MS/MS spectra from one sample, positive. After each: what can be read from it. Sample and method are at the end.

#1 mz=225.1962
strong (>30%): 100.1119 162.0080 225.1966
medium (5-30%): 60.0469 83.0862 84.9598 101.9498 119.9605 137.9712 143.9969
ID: Likely Dicyclohexylurea, O=C(NC1CCCCC1)NC1CCCCC1 (C13H24N2O, [M+H]+). Observed at 4.8 min.

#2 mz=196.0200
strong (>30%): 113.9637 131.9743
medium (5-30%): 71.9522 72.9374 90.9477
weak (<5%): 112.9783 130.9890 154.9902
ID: Likely inorganic or metal-containing ion. Observed at 5.4 min.

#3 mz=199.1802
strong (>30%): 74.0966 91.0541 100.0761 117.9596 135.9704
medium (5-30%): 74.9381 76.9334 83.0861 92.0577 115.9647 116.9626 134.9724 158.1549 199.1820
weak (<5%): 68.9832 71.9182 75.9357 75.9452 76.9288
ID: Tentative composition C11H23N2O+. This scan alone may not settle the call. Observed at 7.5 min.

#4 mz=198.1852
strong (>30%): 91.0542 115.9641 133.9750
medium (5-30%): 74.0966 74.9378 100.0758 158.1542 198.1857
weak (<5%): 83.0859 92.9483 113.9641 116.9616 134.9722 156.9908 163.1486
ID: The ion is C12H24NO+. This scan alone may not settle the call. Much of the strong signal is not assigned to this ion. Observed at 8.3 min.

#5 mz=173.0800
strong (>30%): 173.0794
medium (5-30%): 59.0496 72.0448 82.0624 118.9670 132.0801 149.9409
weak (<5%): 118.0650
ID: Tentative composition C7H10N4Na+. This ion alone may not settle the call. Observed at 9.7 min.

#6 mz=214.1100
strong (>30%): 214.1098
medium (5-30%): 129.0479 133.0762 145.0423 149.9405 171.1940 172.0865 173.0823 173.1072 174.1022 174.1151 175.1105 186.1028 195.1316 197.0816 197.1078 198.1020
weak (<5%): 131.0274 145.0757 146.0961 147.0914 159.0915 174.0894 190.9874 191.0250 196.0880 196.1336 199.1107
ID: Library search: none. Formula: undetermined. Observed at 11.8 min.

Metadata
Source given for the study: C57BL/6N
Acquired on: Q Exactive
Study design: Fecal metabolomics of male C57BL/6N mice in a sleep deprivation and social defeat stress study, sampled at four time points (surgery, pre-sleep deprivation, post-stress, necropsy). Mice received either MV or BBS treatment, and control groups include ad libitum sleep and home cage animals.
This injection: extract: methanol-water (1:1); latitude and longitude as deposited: 42.06 N, 87.67 W; method: C18 reverse phase, positive mode, Q Exactive; time: surgery
Study: ONR Primary - Stool
Tags: sleep, GNPS, ONR, Stool, Metabolomics
